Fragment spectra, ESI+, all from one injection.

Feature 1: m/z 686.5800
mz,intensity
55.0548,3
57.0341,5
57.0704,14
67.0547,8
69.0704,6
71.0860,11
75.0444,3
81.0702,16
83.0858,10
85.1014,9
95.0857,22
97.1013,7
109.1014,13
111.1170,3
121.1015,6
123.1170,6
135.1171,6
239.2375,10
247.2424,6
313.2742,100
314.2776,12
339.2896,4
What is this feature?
Small ions: 135.1171 C10H15+, 123.1170 C9H15+, 109.1014 C8H13+, 97.1013 C7H13+, 95.0857 C7H11+, 85.1014 C6H13+, 83.0858 C6H11+, 81.0702 C6H9+, 71.0860 C5H11+, 69.0704 C5H9+, 67.0547 C5H7+. No formula scored well. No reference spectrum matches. It comes off at 7.8 min.

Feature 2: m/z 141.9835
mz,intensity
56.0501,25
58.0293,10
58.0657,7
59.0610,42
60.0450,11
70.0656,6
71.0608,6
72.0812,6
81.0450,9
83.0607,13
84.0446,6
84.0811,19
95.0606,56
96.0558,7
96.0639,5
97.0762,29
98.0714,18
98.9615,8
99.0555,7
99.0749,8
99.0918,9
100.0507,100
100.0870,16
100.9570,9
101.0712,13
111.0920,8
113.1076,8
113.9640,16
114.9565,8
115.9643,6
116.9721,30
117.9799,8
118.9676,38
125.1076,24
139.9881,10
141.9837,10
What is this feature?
No formula scored well. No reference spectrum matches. It comes off at 7.8 min.

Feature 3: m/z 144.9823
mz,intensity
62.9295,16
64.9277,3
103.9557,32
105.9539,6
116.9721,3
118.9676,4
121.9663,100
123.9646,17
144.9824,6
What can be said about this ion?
Reads as inorganic or metal-containing ion. It comes off at 7.6 min.

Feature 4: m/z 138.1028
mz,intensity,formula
54.0344,4,C3H4N+ (loss of C4H8N2)
55.0297,10,C2H3N2+ (loss of C5H9N)
55.0422,8,
56.0501,63,C3H6N+ (loss of C4H6N2)
57.0215,5,
57.0453,14,C2H5N2+ (loss of C5H7N)
58.0293,25,
58.0657,5,C3H8N+ (loss of C4H4N2)
59.0610,4,
68.0499,4,
69.0452,7,C3H5N2+ (loss of C4H7N)
70.0656,5,C4H8N+ (loss of C3H4N2)
71.0608,6,C3H7N2+ (loss of C4H5N)
80.0498,6,C5H6N+ (loss of C2H6N2)
81.0450,19,C4H5N2+ (loss of C3H7N)
82.0654,7,C5H8N+ (loss of C2H4N2)
83.0606,7,C4H7N2+ (loss of C3H5N)
94.0653,4,
95.0605,13,C5H7N2+ (loss of C2H5N)
96.0558,24,C4H6N3+ (loss of C3H6)
96.0808,3,
97.0398,4,
97.0636,5,
97.0762,29,C5H9N2+ (loss of C2H3N)
98.0476,32,
98.0714,100,C4H8N3+ (loss of C3H4)
98.9615,5,
99.0554,11,
110.0714,5,C5H8N3+ (loss of C2H4)
111.0919,6,C6H11N2+ (loss of HCN)
112.0871,4,C5H10N3+ (loss of C2H2)
116.9721,18,
121.0762,20,C7H9N2+ (loss of NH3)
122.0715,46,C6H8N3+ (loss of CH4)
123.0918,5,
138.1028,83,C7H12N3+ precursor
Best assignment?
Likely formula C7H11N3 ([M+H]+, ion C7H12N3+). It comes off at 7.7 min.

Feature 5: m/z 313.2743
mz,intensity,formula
55.0548,4,
57.0340,12,C3H5O+
57.0704,36,C4H9+
60.0449,14,
67.0546,10,C5H7+
69.0702,5,C5H9+
71.0860,25,C5H11+
81.0701,15,C6H9+
82.0736,4,
83.0857,8,C6H11+
85.1014,11,C6H13+
89.0599,7,
94.0502,4,
95.0857,18,C7H11+
97.1013,8,C7H13+
105.0337,12,
109.1014,7,C8H13+
135.1171,5,C10H15+
149.0600,100,
172.9355,4,
218.2251,4,
313.2739,49,C19H37O3+ precursor
What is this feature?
The ion is C19H37O3+. Class: Glycerolipids. It comes off at 7.8 min.

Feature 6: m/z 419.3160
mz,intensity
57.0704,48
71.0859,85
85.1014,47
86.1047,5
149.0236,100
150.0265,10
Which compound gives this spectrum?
Small ions: 85.1014 C6H13+, 71.0859 C5H11+. No formula scored well. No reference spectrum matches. It comes off at 7.6 min.

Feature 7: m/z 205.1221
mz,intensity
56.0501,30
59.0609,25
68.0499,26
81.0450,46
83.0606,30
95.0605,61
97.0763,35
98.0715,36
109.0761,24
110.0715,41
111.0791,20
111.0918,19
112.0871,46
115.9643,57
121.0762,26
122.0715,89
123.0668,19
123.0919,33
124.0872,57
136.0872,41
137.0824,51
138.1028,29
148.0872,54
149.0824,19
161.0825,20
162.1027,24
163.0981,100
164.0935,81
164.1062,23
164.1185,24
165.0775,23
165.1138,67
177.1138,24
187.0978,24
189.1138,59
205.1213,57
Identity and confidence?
Small ions: 164.1185 C9H14N3+, 162.1027 C9H12N3+, 148.0872 C8H10N3+, 138.1028 C7H12N3+, 136.0872 C7H10N3+, 112.0871 C5H10N3+, 111.0918 C6H11N2+, 98.0715 C4H8N3+, 97.0763 C5H9N2+, 83.0606 C4H7N2+, 68.0499 C4H6N+, 59.0609 C2H7N2+. No formula scored well. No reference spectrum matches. It comes off at 7.6 min.

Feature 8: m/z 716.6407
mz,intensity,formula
55.0548,12,C4H7+
56.0500,8,
57.0704,22,C4H9+
59.0497,22,C3H7O+
60.0449,63,
67.0547,28,C5H7+
69.0703,31,C5H9+
71.0859,25,C5H11+
79.0546,13,C6H7+
81.0702,57,C6H9+
83.0857,34,C6H11+
85.1014,12,C6H13+
89.0599,17,
93.0700,22,C7H9+
95.0856,55,C7H11+
97.1013,27,C7H13+
107.0857,20,C8H11+
109.1013,43,C8H13+
111.1169,9,C8H15+
121.1013,30,
123.1170,16,C9H15+
133.0862,10,
135.1170,29,C10H15+
239.2370,9,C16H31O+
264.2688,41,C18H34N+
265.2722,8,
272.2585,25,C16H34NO2+
273.2617,9,
282.2797,51,C18H36NO+
283.2836,16,
300.2902,9,C18H38NO2+
313.2740,100,C19H37O3+
314.2777,13,
536.5032,54,
537.5082,22,
554.5167,10,C34H68NO4+
What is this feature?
Tentative composition C42H86NO7+. The call may need more than this one scan. It comes off at 7.7 min.

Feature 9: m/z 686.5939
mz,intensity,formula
55.0548,3,
57.0340,4,
57.0705,16,C4H9+
67.0547,9,C5H7+
69.0703,7,C5H9+
71.0859,13,C5H11+
81.0702,14,C6H9+
83.0858,10,C6H11+
85.1014,8,C6H13+
95.0857,23,C7H11+
97.1013,7,C7H13+
109.1014,13,C8H13+
121.1014,5,
123.1170,6,C9H15+
135.1170,4,C10H15+
137.1327,5,C10H17+
239.2372,9,C16H31O+
247.2427,4,C18H31+
257.2476,3,
264.2688,4,
313.2741,100,C19H37O3+
314.2775,17,
339.2898,4,C21H39O3+
Which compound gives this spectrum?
Likely formula C40H76O7 ([M+NH4]+, ion C40H80NO7+). It comes off at 7.8 min.

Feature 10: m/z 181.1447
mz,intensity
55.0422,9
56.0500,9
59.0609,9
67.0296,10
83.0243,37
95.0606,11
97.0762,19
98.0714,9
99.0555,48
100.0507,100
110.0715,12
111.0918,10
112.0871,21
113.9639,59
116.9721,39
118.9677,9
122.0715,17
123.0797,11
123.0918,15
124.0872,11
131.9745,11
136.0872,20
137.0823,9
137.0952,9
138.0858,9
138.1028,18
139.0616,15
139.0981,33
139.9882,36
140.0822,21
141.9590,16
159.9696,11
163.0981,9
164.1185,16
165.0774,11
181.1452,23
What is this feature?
Tentative composition C9H17N4+. The call may need more than this one scan. Some main peaks are unassigned, so the spectrum may be mixed. It comes off at 7.8 min.

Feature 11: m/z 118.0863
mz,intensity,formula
55.0548,49,C4H7+ (loss of CH5NO2)
56.0501,33,C3H6N+ (loss of C2H6O2)
58.0656,12,C3H8N+ (loss of C2H4O2)
59.0609,100,
60.0449,6,C2H6NO+ (loss of C3H6O)
61.0289,4,
71.0608,8,
72.0812,23,C4H10N+ (loss of CH2O2)
75.0556,15,
76.0396,5,C2H6NO2+ (loss of C3H6)
76.0510,4,
79.0294,3,
82.0654,3,
83.0493,10,C5H7O+ (loss of H2O + NH3)
85.0399,12,
85.0762,10,
87.0555,24,
100.0395,5,
100.0758,39,C5H10NO+ (loss of H2O)
100.1121,8,
101.0599,94,C5H9O2+ (loss of NH3)
102.0631,5,
118.0864,71,C5H12NO2+ precursor
What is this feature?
The ion is C5H12NO2+. It comes off at 7.7 min.

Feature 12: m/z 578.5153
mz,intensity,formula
55.0548,7,C4H7+
57.0704,6,C4H9+
60.0449,100,C2H6NO+
67.0546,20,C5H7+
69.0703,14,C5H9+
71.0860,7,C5H11+
79.0546,10,C6H7+
81.0702,32,C6H9+
83.0858,14,C6H11+
91.0543,11,C7H7+
93.0701,15,C7H9+
95.0857,33,C7H11+
97.0649,5,C6H9O+
97.1013,9,C7H13+
105.0700,6,C8H9+
107.0856,9,C8H11+
109.1015,17,C8H13+
119.0858,12,C9H11+
121.1014,14,
123.1171,7,C9H15+
133.1014,9,C10H13+
135.1170,10,C10H15+
147.1171,6,C11H15+
175.1483,5,C13H19+
245.2275,5,C18H29+
262.2534,40,C18H32N+
263.2371,11,C18H31O+
263.2566,6,
264.2690,9,C18H34N+
280.2639,30,C18H34NO+
298.2744,23,C18H36NO2+
299.2777,5,
313.2745,11,C19H37O3+
316.2849,11,C18H38NO3+
560.5033,17,C36H66NO3+ (loss of H2O)
561.5084,5,
What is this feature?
Tentative composition C36H68NO4+. It comes off at 7.8 min.

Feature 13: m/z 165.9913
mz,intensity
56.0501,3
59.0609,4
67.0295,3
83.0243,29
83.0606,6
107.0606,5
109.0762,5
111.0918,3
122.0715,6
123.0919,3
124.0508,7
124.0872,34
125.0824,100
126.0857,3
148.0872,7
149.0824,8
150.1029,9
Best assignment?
No formula scored well. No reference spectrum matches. It comes off at 7.8 min.

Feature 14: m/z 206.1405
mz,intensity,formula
56.0500,23,C3H6N+
59.0609,16,C2H7N2+
68.0499,15,C4H6N+
70.0655,14,C4H8N+
83.0606,19,C4H7N2+
95.0605,30,C5H7N2+
96.0556,13,C4H6N3+
97.0762,41,C5H9N2+
98.0714,29,C4H8N3+
109.0761,25,C6H9N2+ (loss of C4H7N3)
110.0714,41,C5H8N3+ (loss of C5H8N2)
111.0917,28,C6H11N2+ (loss of C4H5N3)
112.0870,43,C5H10N3+ (loss of C5H6N2)
115.9642,100,
122.0715,54,C6H8N3+ (loss of C4H8N2)
123.0919,23,C7H11N2+ (loss of C3H5N3)
124.0872,45,C6H10N3+ (loss of C4H6N2)
126.1029,17,C6H12N3+ (loss of C4H4N2)
136.0872,22,C7H10N3+ (loss of C3H6N2)
137.0824,61,C6H9N4+ (loss of C4H7N)
138.1028,24,C7H12N3+ (loss of C3H4N2)
148.0871,34,C8H10N3+ (loss of C2H6N2)
149.0826,16,C7H9N4+ (loss of C3H7N)
150.1029,28,C8H12N3+ (loss of C2H4N2)
151.0980,14,C7H11N4+ (loss of C3H5N)
161.0826,24,C8H9N4+ (loss of C2H7N)
162.1030,13,C9H12N3+ (loss of CH4N2)
163.0980,44,C8H11N4+ (loss of C2H5N)
164.0933,39,C7H10N5+ (loss of C3H6)
164.1184,24,C9H14N3+ (loss of CH2N2)
165.0775,18,
165.1138,54,C8H13N4+ (loss of C2H3N)
165.9912,13,
179.0929,18,
189.1138,40,C10H13N4+ (loss of NH3)
206.1401,93,C10H16N5+ precursor
What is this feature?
Tentative composition C10H16N5+. It comes off at 7.8 min.

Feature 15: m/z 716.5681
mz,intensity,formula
55.0548,12,C4H7+
57.0341,9,C3H5O+
57.0704,30,C4H9+
59.0497,20,C3H7O+
60.0449,100,C2H6NO+
67.0548,27,C5H7+
69.0704,23,C5H9+
71.0860,12,C5H11+
79.0545,8,C6H7+
81.0701,43,C6H9+
83.0858,27,C6H11+
85.1013,7,C6H13+
89.0599,15,
93.0700,17,C7H9+
95.0856,44,C7H11+
97.1014,20,C7H13+
101.0600,6,C5H9O2+
107.0859,13,C8H11+
109.1013,26,C8H13+
111.1170,6,C8H15+
121.1013,36,
123.1170,13,C9H15+
135.1169,22,C10H15+
137.1327,7,C10H17+
264.2689,49,C18H34N+
272.2581,9,C16H34NO2+
282.2795,86,C18H36NO+
294.3160,6,C20H40N+
300.2899,21,C18H38NO2+
313.2742,76,C19H37O3+
314.2773,13,
318.3006,7,C18H40NO3+
536.5038,43,C34H66NO3+
537.5074,12,
538.5181,16,
556.5342,7,
Which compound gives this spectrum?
Likely formula C40H77NO9 ([M+H]+, ion C40H78NO9+). Class: Sphingolipids. A better scan would help confirm this. It comes off at 7.7 min.

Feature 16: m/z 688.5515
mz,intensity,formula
55.0548,4,C4H7+
57.0341,7,C3H5O+
57.0704,19,C4H9+
67.0547,10,C5H7+
69.0703,8,C5H9+
71.0859,17,C5H11+
75.0443,7,C3H7O2+
81.0702,17,C6H9+
83.0858,12,C6H11+
85.1014,13,C6H13+
95.0857,22,C7H11+
97.1013,14,C7H13+
107.0856,4,C8H11+
109.1014,18,C8H13+
111.1169,5,C8H15+
121.1013,4,
123.1168,7,C9H15+
133.1013,4,C10H13+
137.1327,4,C10H17+
145.1013,5,C11H13+
147.1171,4,C11H15+
159.1170,7,C12H15+
161.1327,5,C12H17+
199.1484,4,C15H19+
213.1642,8,C16H21+
239.2371,12,C16H31O+
245.1543,4,C16H21O2+
257.2479,5,C16H33O2+
266.2850,8,C18H36N+
285.2426,6,C17H33O3+
313.2741,100,C19H37O3+
314.2776,22,
337.2532,6,C24H33O+
355.2636,84,C24H35O2+
356.2672,19,
373.2744,6,C24H37O3+
Annotation?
[M+NH4]+ of C42H70O6; a weak lead is cholic acid-C18:2, CCCCCC=CCC=CCCCCCCCC(=O)OC1CCC2(C)C(C1)CC(O)C1C2CC(O)C2(C)C(C(C)CCC(=O)O)CCC12 or something close to it. It comes off at 7.6 min.
Candidates for C42H70O6 [M+NH4]+, with the chance of each: 0.69 cholic acid-C18:2, CCCCCC=CCC=CCCCCCCCC(=O)OC1CCC2(C)C(C1)CC(O)C1C2CC(O)C2(C)C(C(C)CCC(=O)O)CCC12; 0.31 not listed

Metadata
Sample origin: Mus musculus
Instrument: Q Exactive
Preparation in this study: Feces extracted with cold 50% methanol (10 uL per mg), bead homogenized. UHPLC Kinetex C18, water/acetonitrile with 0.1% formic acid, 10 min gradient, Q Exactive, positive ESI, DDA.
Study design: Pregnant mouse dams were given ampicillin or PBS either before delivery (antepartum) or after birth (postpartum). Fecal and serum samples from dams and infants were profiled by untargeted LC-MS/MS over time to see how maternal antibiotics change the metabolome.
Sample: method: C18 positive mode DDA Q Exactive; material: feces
Data set: Maternal Infant Mouse Antibiotics
Repository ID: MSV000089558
